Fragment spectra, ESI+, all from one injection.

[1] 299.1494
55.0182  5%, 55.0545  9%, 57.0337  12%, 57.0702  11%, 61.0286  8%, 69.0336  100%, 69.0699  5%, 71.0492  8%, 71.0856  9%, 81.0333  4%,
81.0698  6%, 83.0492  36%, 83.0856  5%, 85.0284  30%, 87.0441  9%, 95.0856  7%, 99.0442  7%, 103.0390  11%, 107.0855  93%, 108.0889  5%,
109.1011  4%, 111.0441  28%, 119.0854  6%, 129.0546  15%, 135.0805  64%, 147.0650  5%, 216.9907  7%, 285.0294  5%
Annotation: C15H23O6+; most likely C15H22O6 as [M+H]+. No structure assigned. Elutes at 121 s.
Assigned peaks: 55.0182 = C3H3O+; 55.0545 = C4H7+; 57.0337 = C3H5O+; 57.0702 = C4H9+; 61.0286 = C2H5O2+; 69.0336 = C4H5O+; 69.0699 = C5H9+; 71.0492 = C4H7O+; 71.0856 = C5H11+; 81.0333 = C5H5O+; 81.0698 = C6H9+; 83.0492 = C5H7O+; 83.0856 = C6H11+; 85.0284 = C4H5O2+; 87.0441 = C4H7O2+; 95.0856 = C7H11+; 99.0442 = C5H7O2+; 103.0390 = C4H7O3+; 107.0855 = C8H11+; 109.1011 = C8H13+; 111.0441 = C6H7O2+; 119.0854 = C9H11+; 129.0546 = C6H9O3+; 135.0805 = C9H11O+; 147.0650 = C6H11O4+

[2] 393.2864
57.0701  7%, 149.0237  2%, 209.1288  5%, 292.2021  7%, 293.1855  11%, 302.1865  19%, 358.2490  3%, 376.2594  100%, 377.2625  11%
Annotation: Tentatively CC(C)(C)C(=O)Nc1cc(NC(=O)C(C)(C)C)cc(NC(=O)C(C)(C)C)c1 (C21H33N3O3, [M+NH4]+). Likely class: Benzene and substituted derivatives. Elutes at 121 s.
Ranked candidates for C21H33N3O3 [M+NH4]+: CC(C)(C)C(=O)Nc1cc(NC(=O)C(C)(C)C)cc(NC(=O)C(C)(C)C)c1, p=0.67; N-[3,5-bis(2-methylbutanoylamino)phenyl]-2-methylbutanamide, CCC(C)C(=O)Nc1cc(NC(=O)C(C)CC)cc(NC(=O)C(C)CC)c1, p=0.05; not listed, p=0.28
Assigned peaks: 57.0701 = C4H9+; 209.1288 = C11H17N2O2+; 292.2021 = C16H26N3O2+; 293.1855 = C16H25N2O3+; 376.2594 = C21H34N3O3+ loss of NH3

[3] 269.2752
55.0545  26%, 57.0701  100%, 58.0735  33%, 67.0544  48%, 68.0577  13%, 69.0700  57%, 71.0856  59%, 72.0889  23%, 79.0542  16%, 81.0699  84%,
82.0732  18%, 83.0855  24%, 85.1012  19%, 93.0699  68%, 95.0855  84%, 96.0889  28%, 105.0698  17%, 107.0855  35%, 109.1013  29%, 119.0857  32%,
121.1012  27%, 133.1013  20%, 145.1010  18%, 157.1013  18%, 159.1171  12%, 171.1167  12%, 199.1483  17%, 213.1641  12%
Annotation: Ion formula probably C18H35O+. What was isolated is the M+2 isotope of that ion. Elutes at 121 s.

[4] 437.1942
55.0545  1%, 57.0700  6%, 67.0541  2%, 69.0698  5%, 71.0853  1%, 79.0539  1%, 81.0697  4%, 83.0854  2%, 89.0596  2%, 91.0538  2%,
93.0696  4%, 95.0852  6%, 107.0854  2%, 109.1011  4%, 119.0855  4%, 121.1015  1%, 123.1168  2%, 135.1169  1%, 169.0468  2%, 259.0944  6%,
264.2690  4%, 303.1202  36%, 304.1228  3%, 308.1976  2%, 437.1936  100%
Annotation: [M+Na]+ of C24H30O6; probably Dimethyldibenzylidene sorbitol, Cc1ccc(C2OC3COC(c4ccc(C)c(C)c4)OC3C(C(O)CO)O2)cc1C or a near isomer. This scan alone may not settle the call. Elutes at 122 s.
Ranked candidates for C24H30O6 [M+Na]+: Dimethyldibenzylidene sorbitol, Cc1ccc(C2OC3COC(c4ccc(C)c(C)c4)OC3C(C(O)CO)O2)cc1C, p=0.39; CCc1ccc(C2OC3COC(c4ccc(CC)cc4)OC3C(C(O)CO)O2)cc1, p=0.16; Cc1ccc(C2OC3COC(c4ccc(C)cc4C)OC3C(C(O)CO)O2)c(C)c1, p=0.05; Cc1cc(C)cc(C2OC3COC(c4cc(C)cc(C)c4)OC3C(C(O)CO)O2)c1, p=0.04; Cc1cccc(C2OC3COC(c4cccc(C)c4C)OC3C(C(O)CO)O2)c1C, p=0.03; not listed, p=0.33
Assigned peaks: 55.0545 = C4H7+; 57.0700 = C4H9+; 67.0541 = C5H7+; 69.0698 = C5H9+; 71.0853 = C5H11+; 81.0697 = C6H9+; 83.0854 = C6H11+; 91.0538 = C7H7+; 93.0696 = C7H9+; 95.0852 = C7H11+; 107.0854 = C8H11+; 109.1011 = C8H13+; 119.0855 = C9H11+; 121.1015 = C9H13+; 123.1168 = C9H15+; 169.0468 = C6H10NaO4+; 259.0944 = C13H16NaO4+; 303.1202 = C15H20NaO5+; 437.1936 = C24H30NaO6+ precursor

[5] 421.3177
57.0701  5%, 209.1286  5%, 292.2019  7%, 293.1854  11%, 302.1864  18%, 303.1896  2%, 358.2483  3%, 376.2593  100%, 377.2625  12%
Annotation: Mass differences fit C2H7N to 376.2593. By mass alone: 57.0701 C4H9+. Ranked ion formulas (unconfirmed): C23H41N4O3+ (71% of fragment height). Elutes at 122 s.

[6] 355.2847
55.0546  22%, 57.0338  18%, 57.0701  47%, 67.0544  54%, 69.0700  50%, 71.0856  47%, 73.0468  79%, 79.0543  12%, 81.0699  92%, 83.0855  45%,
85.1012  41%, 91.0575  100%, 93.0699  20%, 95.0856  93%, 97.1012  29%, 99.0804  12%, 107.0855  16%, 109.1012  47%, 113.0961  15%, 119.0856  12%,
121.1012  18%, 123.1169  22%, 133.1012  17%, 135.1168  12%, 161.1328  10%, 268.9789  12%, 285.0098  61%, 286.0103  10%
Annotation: C21H39O4+; most likely C21H38O4 as [M+H]+. No structure assigned. Elutes at 122 s.
Assigned peaks: 55.0546 = C4H7+; 57.0338 = C3H5O+; 57.0701 = C4H9+; 67.0544 = C5H7+; 69.0700 = C5H9+; 71.0856 = C5H11+; 79.0543 = C6H7+; 81.0699 = C6H9+; 83.0855 = C6H11+; 85.1012 = C6H13+; 93.0699 = C7H9+; 95.0856 = C7H11+; 97.1012 = C7H13+; 99.0804 = C6H11O+; 107.0855 = C8H11+; 109.1012 = C8H13+; 113.0961 = C7H13O+; 119.0856 = C9H11+; 121.1012 = C9H13+; 123.1169 = C9H15+; 133.1012 = C10H13+; 135.1168 = C10H15+; 161.1328 = C12H17+

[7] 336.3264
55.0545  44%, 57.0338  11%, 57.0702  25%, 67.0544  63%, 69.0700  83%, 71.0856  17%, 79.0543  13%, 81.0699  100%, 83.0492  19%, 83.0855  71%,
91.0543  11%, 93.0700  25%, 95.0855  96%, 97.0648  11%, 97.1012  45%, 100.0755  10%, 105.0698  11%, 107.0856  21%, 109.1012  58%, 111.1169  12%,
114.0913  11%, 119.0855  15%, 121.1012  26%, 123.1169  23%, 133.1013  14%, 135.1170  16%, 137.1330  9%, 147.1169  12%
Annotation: Tentatively the lipid FA 22:2 amide (C22H41NO, [M+H]+). Elutes at 122 s.
Assigned peaks: 55.0545 = C4H7+; 57.0338 = C3H5O+; 57.0702 = C4H9+; 67.0544 = C5H7+; 69.0700 = C5H9+; 71.0856 = C5H11+; 79.0543 = C6H7+; 81.0699 = C6H9+; 83.0492 = C5H7O+; 83.0855 = C6H11+; 91.0543 = C7H7+; 93.0700 = C7H9+; 95.0855 = C7H11+; 97.0648 = C6H9O+; 97.1012 = C7H13+; 100.0755 = C5H10NO+; 105.0698 = C8H9+; 107.0856 = C8H11+; 109.1012 = C8H13+; 111.1169 = C8H15+; 114.0913 = C6H12NO+; 119.0855 = C9H11+; 121.1012 = C9H13+; 123.1169 = C9H15+; 133.1013 = C10H13+; 135.1170 = C10H15+; 137.1330 = C10H17+; 147.1169 = C11H15+

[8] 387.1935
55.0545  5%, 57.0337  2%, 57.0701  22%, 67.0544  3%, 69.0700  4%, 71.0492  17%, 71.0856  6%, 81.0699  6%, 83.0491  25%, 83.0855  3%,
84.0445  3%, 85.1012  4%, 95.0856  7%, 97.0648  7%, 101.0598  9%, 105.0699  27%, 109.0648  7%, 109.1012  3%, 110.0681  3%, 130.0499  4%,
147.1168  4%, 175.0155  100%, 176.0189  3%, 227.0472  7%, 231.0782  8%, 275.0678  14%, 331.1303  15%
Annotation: Ion formula probably C21H27N2O5+. Elutes at 124 s.

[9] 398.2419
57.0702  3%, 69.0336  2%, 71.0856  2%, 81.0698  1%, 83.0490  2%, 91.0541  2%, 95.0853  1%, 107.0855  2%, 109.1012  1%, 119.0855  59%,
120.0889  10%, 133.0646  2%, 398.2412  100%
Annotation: Tentatively CC(C)(C)C(=O)Nc1cc(NC(=O)C(C)(C)C)cc(NC(=O)C(C)(C)C)c1 (C21H33N3O3, [M+Na]+). Likely class: Benzene and substituted derivatives. This ion alone may not settle the call. Elutes at 125 s.
Assigned peaks: 57.0702 = C4H9+; 69.0336 = C4H5O+; 119.0855 = C9H11+; 398.2412 = C21H33N3NaO3+ precursor

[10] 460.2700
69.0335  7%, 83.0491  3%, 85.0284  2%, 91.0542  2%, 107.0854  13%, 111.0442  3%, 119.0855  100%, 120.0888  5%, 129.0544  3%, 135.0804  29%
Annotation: Ranked ion formulas (unconfirmed): C26H38NO6+ (92% of fragment height). If C26H38NO6+: assigned ions: 135.0804 C9H11O+, 119.0855 C9H11+, 107.0854 C8H11+, 69.0335 C4H5O+. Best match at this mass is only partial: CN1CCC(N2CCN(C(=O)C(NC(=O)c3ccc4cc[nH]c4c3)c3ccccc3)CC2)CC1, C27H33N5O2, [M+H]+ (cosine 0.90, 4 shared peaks). Elutes at 125 s.

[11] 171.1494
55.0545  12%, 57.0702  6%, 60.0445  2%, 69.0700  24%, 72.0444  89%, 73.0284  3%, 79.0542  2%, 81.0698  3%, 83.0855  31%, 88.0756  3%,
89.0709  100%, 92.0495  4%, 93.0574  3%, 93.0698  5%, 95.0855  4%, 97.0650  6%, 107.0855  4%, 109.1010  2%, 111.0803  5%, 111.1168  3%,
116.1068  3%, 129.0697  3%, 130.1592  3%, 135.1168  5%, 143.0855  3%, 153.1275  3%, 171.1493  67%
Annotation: Tentatively 3-Cyclohexyl-1,1-dimethylurea, CN(C)C(=O)NC1CCCCC1 (C9H18N2O, [M+H]+). Elutes at 127 s.
Ranked candidates for C9H18N2O [M+H]+: 3-Cyclohexyl-1,1-dimethylurea, CN(C)C(=O)NC1CCCCC1, p=0.60; not listed, p=0.40
Assigned peaks: 55.0545 = C4H7+; 57.0702 = C4H9+; 69.0700 = C5H9+; 72.0444 = C3H6NO+ loss of C6H13N; 83.0855 = C6H11+ loss of C3H8N2O; 89.0709 = C3H9N2O+ loss of C6H10; 92.0495 = C6H6N+ loss of C3H13NO; 93.0698 = C7H9+ loss of C2H10N2O; 95.0855 = C7H11+ loss of C2H8N2O; 97.0650 = C6H9O+ loss of C3H10N2; 107.0855 = C8H11+ loss of CH8N2O; 111.0803 = C7H11O+ loss of C2H8N2; 171.1493 = C9H19N2O+ precursor

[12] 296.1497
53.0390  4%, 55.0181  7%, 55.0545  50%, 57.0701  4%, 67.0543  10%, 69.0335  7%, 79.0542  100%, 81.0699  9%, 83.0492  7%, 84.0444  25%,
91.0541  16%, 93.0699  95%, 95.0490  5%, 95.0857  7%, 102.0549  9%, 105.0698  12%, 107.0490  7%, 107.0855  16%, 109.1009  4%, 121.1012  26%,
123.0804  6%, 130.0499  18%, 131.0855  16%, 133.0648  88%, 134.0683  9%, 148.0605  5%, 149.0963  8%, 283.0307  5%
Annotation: C15H22NO5+; most likely C15H21NO5 as [M+H]+. No structure assigned. Likely class: Carboxylic acids and derivatives. Elutes at 129 s.
Assigned peaks: 55.0181 = C3H3O+; 55.0545 = C4H7+; 57.0701 = C4H9+; 67.0543 = C5H7+; 69.0335 = C4H5O+; 79.0542 = C6H7+; 81.0699 = C6H9+; 83.0492 = C5H7O+; 84.0444 = C4H6NO+; 91.0541 = C7H7+; 93.0699 = C7H9+; 95.0490 = C6H7O+; 95.0857 = C7H11+; 102.0549 = C4H8NO2+; 105.0698 = C8H9+; 107.0490 = C7H7O+; 107.0855 = C8H11+; 109.1009 = C8H13+; 121.1012 = C9H13+; 123.0804 = C8H11O+; 130.0499 = C5H8NO3+; 131.0855 = C10H11+; 133.0648 = C9H9O+; 148.0605 = C5H10NO4+; 149.0963 = C10H13O+

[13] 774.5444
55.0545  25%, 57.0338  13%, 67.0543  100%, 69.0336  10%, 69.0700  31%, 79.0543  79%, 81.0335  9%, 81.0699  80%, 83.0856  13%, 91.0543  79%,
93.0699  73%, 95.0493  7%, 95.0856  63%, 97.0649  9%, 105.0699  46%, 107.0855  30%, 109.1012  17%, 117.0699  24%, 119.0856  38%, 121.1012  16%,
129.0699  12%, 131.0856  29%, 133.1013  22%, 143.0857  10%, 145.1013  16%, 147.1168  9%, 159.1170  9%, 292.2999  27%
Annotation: Ion formula probably C45H77NO7P+. Likely class: Glycerophospholipids. Elutes at 131 s.
Assigned peaks: 55.0545 = C4H7+; 57.0338 = C3H5O+; 67.0543 = C5H7+; 69.0336 = C4H5O+; 69.0700 = C5H9+; 79.0543 = C6H7+; 81.0335 = C5H5O+; 81.0699 = C6H9+; 83.0856 = C6H11+; 91.0543 = C7H7+; 93.0699 = C7H9+; 95.0493 = C6H7O+; 95.0856 = C7H11+; 97.0649 = C6H9O+; 105.0699 = C8H9+; 107.0855 = C8H11+; 109.1012 = C8H13+; 117.0699 = C9H9+; 119.0856 = C9H11+; 121.1012 = C9H13+; 129.0699 = C10H9+; 131.0856 = C10H11+; 133.1013 = C10H13+; 143.0857 = C11H11+; 145.1013 = C11H13+; 147.1168 = C11H15+; 159.1170 = C12H15+; 292.2999 = C20H38N+

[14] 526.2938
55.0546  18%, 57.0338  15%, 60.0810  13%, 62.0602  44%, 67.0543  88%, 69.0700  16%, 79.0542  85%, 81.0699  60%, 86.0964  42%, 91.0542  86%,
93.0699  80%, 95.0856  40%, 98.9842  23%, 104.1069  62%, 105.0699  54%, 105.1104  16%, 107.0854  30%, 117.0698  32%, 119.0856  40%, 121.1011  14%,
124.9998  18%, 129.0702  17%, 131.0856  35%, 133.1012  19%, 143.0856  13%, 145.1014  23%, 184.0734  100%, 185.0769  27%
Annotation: Ion formula probably C27H45NO7P+. Elutes at 143 s.
Assigned peaks: 55.0546 = C4H7+; 57.0338 = C3H5O+; 60.0810 = C3H10N+; 62.0602 = C2H8NO+; 67.0543 = C5H7+; 69.0700 = C5H9+; 79.0542 = C6H7+; 81.0699 = C6H9+; 86.0964 = C5H12N+; 91.0542 = C7H7+; 93.0699 = C7H9+; 95.0856 = C7H11+; 98.9842 = H4O4P+; 104.1069 = C5H14NO+; 105.0699 = C8H9+; 107.0854 = C8H11+; 117.0698 = C9H9+; 119.0856 = C9H11+; 121.1011 = C9H13+; 124.9998 = C2H6O4P+; 129.0702 = C10H9+; 131.0856 = C10H11+; 133.1012 = C10H13+; 143.0856 = C11H11+; 145.1014 = C11H13+; 184.0734 = C5H15NO4P+

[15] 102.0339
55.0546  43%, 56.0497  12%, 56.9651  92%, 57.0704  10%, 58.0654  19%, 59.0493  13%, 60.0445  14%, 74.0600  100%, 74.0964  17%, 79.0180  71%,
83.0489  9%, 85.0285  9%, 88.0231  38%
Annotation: No annotation. Elutes at 148 s.

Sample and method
Organism or sample type: Mus musculus
Preparation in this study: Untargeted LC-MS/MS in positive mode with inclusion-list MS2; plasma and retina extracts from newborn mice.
Method: positive mode LC-MS/MS
Title: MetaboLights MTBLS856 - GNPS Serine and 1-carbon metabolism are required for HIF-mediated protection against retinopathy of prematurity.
